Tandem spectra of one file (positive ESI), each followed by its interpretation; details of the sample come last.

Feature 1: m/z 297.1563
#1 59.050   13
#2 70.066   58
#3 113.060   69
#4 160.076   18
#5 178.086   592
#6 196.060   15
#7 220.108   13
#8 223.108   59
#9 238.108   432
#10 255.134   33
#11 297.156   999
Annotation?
Tentative formulas, best first: C13H21N4O4+, score 0.78. If right, neutral C13H20N4O4, [M+H]+. Under C13H21N4O4+: main product ions: 255.134 C12H19N2O4+, 238.108 C12H16NO4+, 223.108 C11H15N2O3+, 178.086 C10H12NO2+, 113.060 C6H9O2+, 70.066 C4H8N+. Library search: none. Eluted at 215 s.

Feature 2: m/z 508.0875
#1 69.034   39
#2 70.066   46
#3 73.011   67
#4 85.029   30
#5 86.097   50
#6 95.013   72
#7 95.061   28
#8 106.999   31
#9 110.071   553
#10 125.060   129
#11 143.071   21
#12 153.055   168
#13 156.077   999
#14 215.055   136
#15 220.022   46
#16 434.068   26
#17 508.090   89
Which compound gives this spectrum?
Low-mass fragments fit 156.077 C6H10N3O2+, 153.055 C8H9O3+, 125.060 C7H9O2+, 110.071 C5H8N3+, 95.013 C5H3O2+. Tentative formulas, best first: C17H22N3O13S+, score 0.12. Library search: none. Eluted at 217 s.

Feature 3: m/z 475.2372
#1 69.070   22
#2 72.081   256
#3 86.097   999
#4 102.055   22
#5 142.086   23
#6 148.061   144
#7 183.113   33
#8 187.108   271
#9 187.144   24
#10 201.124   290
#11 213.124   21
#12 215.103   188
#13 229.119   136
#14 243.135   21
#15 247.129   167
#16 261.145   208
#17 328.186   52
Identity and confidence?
Low-mass fragments fit 148.061 C5H10NO4+, 86.097 C5H12N+, 72.081 C4H10N+. No formula scored well. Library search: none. Eluted at 218 s.

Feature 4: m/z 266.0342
#1 73.029   47 = C3H5O2+
#2 107.994   21
#3 113.042   999 = C6H9S+
#4 114.050   34
#5 115.058   139 = C6H11S+
#6 120.012   25
#7 136.973   73 = C3H5O2S2+
#8 145.014   94 = C6H9S2+
#9 153.999   159 = C3H8NO2S2+
#10 232.046   58 = C9H14NO2S2+ (H2S lost)
#11 266.034   31 = C9H16NO2S3+ precursor
Identity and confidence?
Ion formula probably C9H16NO2S3+. Eluted at 219 s.

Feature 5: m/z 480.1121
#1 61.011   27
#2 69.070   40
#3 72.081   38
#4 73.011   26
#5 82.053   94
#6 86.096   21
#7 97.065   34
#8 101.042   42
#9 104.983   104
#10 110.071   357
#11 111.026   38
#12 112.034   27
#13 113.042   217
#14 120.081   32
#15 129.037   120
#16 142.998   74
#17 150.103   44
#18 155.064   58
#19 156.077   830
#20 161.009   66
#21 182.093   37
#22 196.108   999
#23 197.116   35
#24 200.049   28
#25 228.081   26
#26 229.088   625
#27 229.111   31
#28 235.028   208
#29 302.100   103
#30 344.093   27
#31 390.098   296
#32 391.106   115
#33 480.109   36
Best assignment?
Low-mass fragments fit 156.077 C6H10N3O2+, 110.071 C5H8N3+. Tentative formulas, best first: C17H26N3O9S2+, score 0.11. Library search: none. Eluted at 221 s.

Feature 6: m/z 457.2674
#1 55.055   30
#2 70.066   257 = C4H8N+
#3 72.081   722 = C4H10N+
#4 84.044   32
#5 86.097   237 = C5H12N+
#6 102.055   70 = C4H8NO2+
#7 116.071   476 = C5H10NO2+
#8 120.081   36
#9 129.066   69 = C5H9N2O2+
#10 130.050   31
#11 148.060   99 = C5H10NO4+
#12 166.087   20
#13 169.134   120 = C9H17N2O+
#14 183.113   38
#15 183.148   21
#16 197.129   181 = C10H17N2O2+
#17 201.123   66 = C9H17N2O3+
#18 215.118   34
#19 215.139   999 = C10H19N2O3+
#20 225.123   81 = C11H17N2O3+
#21 229.119   36
#22 229.155   125 = C11H21N2O3+
#23 232.097   52 = C13H14NO3+
#24 243.134   447 = C11H19N2O4+
#25 247.129   27
#26 261.144   25
#27 278.102   47
#28 296.199   30
#29 324.192   64 = C16H26N3O4+
#30 342.204   105 = C16H28N3O5+
Best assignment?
Ion C21H37N4O7+, likely [M+H]+ of C21H36N4O7; structure open. Likely class: Carboxylic acids and derivatives. Eluted at 222 s.
Structure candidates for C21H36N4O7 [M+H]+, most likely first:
  CCC(C)C(NC(=O)C(N)CCC(=O)O)C(=O)NC(C(=O)N1CCCC1C(=O)O)C(C)C (in silico) 0.08
  CC(C)CC(NC(=O)C(N)CCC(=O)O)C(=O)NC(C(=O)N1CCCC1C(=O)O)C(C)C (in silico) 0.06
  not listed 0.86

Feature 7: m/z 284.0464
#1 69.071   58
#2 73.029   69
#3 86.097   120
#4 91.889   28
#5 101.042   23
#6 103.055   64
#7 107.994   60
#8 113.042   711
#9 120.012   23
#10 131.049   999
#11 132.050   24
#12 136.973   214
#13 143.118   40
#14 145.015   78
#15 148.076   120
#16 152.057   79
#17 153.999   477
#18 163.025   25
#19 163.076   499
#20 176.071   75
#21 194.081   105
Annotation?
Low-mass fragments fit 103.055 C8H7+, 73.029 C3H5O2+. No formula scored well. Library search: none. Eluted at 225 s.

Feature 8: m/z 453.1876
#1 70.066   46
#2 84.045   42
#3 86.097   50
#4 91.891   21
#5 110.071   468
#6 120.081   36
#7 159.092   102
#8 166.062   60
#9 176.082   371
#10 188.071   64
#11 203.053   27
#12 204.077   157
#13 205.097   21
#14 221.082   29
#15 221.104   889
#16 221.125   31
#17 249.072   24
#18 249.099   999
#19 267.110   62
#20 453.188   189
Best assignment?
Low-mass fragments fit 159.092 C10H11N2+, 110.071 C5H8N3+. No formula scored well. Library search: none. Eluted at 226 s.

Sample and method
Mass spectrometer: Q Exactive
Study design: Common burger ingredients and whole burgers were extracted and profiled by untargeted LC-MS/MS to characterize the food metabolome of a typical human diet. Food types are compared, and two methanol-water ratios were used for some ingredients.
Material: Onions
Method: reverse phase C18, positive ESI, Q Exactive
Extract: methanol-water 1:1
Title: Burger ingredients common human diet
